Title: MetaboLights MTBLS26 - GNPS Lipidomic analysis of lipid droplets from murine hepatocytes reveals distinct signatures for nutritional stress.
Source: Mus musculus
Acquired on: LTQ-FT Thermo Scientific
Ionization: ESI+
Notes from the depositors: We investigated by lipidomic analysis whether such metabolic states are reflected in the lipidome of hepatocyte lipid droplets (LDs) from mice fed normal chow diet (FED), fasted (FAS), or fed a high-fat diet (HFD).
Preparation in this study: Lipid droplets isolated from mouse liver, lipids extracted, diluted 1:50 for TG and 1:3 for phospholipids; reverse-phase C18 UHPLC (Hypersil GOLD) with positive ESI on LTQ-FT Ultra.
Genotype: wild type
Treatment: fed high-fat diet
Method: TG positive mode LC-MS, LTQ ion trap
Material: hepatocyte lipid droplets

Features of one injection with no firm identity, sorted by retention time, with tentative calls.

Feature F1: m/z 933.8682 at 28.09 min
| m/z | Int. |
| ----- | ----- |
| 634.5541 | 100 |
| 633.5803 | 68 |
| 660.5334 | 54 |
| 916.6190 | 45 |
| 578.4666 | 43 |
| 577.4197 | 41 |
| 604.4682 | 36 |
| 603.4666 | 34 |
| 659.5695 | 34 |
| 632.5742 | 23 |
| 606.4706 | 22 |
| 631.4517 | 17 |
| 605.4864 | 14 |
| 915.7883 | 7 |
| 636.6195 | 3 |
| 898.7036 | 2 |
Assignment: Best ion formula, uncertain: C59H114NO6+. What was isolated is the M+1 isotope of that ion.

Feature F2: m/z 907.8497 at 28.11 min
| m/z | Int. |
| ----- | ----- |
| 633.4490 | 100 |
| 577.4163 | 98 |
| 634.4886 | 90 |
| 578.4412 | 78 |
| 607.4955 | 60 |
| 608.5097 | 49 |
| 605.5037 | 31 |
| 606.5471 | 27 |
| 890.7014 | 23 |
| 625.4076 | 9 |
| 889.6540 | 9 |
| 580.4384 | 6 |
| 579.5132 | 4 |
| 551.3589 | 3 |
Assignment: Best ion formula, uncertain: C57H112NO6+. What was isolated is the M+1 isotope of that ion.

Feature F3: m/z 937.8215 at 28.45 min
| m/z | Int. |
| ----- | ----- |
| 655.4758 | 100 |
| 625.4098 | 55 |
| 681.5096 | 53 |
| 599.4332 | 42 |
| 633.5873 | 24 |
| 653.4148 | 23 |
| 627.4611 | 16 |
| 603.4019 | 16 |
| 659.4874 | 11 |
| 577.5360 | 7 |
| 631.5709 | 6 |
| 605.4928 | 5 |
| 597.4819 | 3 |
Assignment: Best ion formula, uncertain: C61H109O6+. Some main peaks are unassigned, so the spectrum may be mixed.
